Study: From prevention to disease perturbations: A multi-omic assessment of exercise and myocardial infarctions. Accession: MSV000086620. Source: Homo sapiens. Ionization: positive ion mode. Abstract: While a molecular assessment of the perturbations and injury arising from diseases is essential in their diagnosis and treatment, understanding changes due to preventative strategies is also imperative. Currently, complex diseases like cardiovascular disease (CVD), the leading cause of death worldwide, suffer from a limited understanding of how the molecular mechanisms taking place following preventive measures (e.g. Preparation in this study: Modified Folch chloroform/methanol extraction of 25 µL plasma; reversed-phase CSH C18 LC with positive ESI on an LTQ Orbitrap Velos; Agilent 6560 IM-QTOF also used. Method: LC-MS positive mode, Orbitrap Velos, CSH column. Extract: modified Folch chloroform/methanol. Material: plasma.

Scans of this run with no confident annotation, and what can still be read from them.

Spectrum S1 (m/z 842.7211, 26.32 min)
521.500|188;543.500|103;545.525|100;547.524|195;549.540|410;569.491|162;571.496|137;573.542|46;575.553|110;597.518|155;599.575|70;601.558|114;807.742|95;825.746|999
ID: Best ion formula, uncertain: C53H96NO6+.

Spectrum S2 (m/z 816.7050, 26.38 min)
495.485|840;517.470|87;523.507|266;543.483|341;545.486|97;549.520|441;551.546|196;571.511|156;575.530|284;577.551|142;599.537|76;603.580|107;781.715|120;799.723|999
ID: Best ion formula, uncertain: C51H94NO6+. This scan alone may not settle the call.

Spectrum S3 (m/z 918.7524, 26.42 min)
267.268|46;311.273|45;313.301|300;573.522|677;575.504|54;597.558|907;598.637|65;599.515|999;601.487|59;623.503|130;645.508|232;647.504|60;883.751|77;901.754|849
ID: Best ion formula, uncertain: C59H100NO6+.

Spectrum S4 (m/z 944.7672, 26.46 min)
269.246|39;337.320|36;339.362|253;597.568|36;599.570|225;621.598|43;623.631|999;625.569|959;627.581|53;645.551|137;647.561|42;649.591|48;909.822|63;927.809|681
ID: Best ion formula, uncertain: C61H102NO6+.
Assigned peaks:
339.362 = C23H47O+
621.598 = C44H77O+
623.631 = C41H83O3+
625.569 = C46H73+
647.561 = C41H75O5+
649.591 = C45H77O2+

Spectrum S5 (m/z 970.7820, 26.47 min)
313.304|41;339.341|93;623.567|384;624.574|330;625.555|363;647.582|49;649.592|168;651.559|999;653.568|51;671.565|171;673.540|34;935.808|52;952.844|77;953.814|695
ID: Best ion formula, uncertain: C63H104NO6+. Class: Glycerolipids. Confidence 0.83.
Assigned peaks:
625.555 = C42H73O3+
649.592 = C45H77O2+
651.559 = C43H73NO3+•
671.565 = C46H73NO2+•

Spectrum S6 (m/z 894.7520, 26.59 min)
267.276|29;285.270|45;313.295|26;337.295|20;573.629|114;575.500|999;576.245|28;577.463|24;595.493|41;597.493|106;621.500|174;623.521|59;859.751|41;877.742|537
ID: Best ion formula, uncertain: C57H100NO6+.

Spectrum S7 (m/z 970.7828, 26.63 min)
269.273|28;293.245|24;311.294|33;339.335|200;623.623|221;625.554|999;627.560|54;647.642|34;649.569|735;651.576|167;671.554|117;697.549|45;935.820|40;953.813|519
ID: Best ion formula, uncertain: C63H104NO6+.
Assigned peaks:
625.554 = C42H73O3+
649.569 = C48H73+

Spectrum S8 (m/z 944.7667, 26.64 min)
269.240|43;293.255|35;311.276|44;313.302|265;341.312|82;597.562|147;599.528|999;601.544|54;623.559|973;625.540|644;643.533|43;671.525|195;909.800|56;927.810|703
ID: Best ion formula, uncertain: C61H102NO6+. Confidence 0.83.
Assigned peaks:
597.562 = C41H73O2+
599.528 = C39H69NO3+•
623.559 = C39H75O5+
625.540 = C38H73O6+
671.525 = C42H71O6+

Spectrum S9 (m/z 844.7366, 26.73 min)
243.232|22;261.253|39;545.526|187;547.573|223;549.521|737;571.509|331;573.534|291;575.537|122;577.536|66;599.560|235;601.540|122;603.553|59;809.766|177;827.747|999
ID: Best ion formula, uncertain: C53H98NO6+.

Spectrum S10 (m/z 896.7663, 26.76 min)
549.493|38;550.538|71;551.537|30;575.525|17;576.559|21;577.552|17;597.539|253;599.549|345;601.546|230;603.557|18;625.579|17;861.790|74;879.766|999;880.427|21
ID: Best ion formula, uncertain: C57H102NO6+. Confidence 0.76.
Assigned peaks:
879.766 = C57H101NO5+•

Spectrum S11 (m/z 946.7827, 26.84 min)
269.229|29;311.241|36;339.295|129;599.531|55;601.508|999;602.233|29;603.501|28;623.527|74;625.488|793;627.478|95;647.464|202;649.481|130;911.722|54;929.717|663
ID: Best ion formula, uncertain: C61H104NO6+. This scan alone may not settle the call.

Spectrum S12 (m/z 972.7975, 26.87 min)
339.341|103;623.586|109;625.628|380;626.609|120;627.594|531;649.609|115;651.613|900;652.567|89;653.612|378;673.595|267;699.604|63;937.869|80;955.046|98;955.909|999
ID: Best ion formula, uncertain: C63H106NO6+. Confidence 0.54.
Assigned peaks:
625.628 = C44H81O+
626.609 = C39H80NO4+
627.594 = C42H77NO2+•
652.567 = C43H74NO3+
653.612 = C44H79NO2+•

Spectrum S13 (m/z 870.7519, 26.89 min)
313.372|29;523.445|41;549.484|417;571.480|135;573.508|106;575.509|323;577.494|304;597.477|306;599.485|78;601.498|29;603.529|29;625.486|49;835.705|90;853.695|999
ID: The ion is C55H100NO6+. Some main peaks are unassigned, so the spectrum may be mixed.

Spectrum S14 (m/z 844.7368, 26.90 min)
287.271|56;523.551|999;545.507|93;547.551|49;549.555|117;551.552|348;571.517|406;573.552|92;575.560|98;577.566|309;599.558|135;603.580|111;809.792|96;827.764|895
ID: Best ion formula, uncertain: C53H98NO6+.

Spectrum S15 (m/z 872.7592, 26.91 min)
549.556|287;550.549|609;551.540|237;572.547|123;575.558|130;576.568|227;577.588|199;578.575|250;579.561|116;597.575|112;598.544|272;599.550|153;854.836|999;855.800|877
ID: Best ion formula, uncertain: C55H100NO6+. What was isolated is the M+2 isotope of that ion.

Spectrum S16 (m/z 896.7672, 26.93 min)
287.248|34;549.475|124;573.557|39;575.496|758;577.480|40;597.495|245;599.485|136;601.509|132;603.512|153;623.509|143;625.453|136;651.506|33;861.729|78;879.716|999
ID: Best ion formula, uncertain: C57H102NO6+. Some main peaks are unassigned, so the spectrum may be mixed.

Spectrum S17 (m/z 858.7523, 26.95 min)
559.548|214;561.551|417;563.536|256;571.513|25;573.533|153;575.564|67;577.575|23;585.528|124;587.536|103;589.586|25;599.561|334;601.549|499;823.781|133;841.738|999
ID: Best ion formula, uncertain: C54H100NO6+.

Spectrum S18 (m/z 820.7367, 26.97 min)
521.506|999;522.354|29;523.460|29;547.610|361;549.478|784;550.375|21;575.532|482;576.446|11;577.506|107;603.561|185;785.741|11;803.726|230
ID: Best ion formula, uncertain: C51H98NO6+.

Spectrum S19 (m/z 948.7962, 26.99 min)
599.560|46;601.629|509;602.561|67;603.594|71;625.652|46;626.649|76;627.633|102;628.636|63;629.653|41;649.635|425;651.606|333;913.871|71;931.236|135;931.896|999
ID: The ion is C61H106NO6+. This scan alone may not settle the call. Confidence 0.94.
Assigned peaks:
599.560 = C37H75O5+
601.629 = C42H81O+
627.633 = C43H81NO+•
628.636 = C43H82NO+
651.606 = C45H79O2+

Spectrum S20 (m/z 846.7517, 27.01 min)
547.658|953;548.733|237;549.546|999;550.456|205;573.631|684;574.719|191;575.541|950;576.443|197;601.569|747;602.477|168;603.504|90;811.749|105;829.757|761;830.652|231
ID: Best ion formula, uncertain: C53H100NO6+.

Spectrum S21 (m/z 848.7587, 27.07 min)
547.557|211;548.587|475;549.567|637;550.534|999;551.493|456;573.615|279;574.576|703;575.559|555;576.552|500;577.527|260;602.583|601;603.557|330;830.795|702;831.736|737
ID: The ion is C53H100NO6+. What was isolated is the M+2 isotope of that ion.

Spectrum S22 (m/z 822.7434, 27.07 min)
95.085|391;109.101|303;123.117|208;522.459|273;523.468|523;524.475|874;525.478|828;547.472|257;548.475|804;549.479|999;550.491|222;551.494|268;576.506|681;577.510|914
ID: The ion is C51H98NO6+. What was isolated is the M+2 isotope of that ion.

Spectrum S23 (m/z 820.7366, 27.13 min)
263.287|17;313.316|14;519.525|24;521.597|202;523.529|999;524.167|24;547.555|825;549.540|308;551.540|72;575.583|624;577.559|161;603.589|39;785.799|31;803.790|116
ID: The ion is C51H98NO6+. This scan alone may not settle the call.

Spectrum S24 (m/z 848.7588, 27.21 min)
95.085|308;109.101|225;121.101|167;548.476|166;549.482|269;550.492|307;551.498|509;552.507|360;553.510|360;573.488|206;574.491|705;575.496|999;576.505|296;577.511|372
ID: Best ion formula, uncertain: C53H100NO6+. What was isolated is the M+2 isotope of that ion.

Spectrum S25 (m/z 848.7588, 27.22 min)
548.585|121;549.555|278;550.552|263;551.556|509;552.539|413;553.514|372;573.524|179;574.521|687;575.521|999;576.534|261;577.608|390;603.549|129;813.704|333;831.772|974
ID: The ion is C53H100NO6+. What was isolated is the M+2 isotope of that ion.

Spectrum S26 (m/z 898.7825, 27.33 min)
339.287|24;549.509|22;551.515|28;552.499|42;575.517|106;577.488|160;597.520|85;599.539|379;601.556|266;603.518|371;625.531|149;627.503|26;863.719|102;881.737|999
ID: The ion is C57H104NO6+. This scan alone may not settle the call.

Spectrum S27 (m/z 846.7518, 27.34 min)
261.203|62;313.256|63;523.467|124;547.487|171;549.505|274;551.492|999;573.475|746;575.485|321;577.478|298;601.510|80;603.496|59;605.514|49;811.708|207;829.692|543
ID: The ion is C53H100NO6+. This scan alone may not settle the call.

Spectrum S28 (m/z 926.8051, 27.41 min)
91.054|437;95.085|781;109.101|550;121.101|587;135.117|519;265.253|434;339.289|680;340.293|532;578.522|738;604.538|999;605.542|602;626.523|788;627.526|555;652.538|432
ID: Best ion formula, uncertain: C59H106NO6+. Class: Glycerolipids. What was isolated is the M+2 isotope of that ion. Confidence 0.90.

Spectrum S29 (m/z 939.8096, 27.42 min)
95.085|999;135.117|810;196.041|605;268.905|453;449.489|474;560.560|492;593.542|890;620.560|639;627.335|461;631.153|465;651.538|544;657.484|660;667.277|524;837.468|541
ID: Best ion formula, uncertain: C59H107N2O6+. Another ion of the same compound would help confirm this.
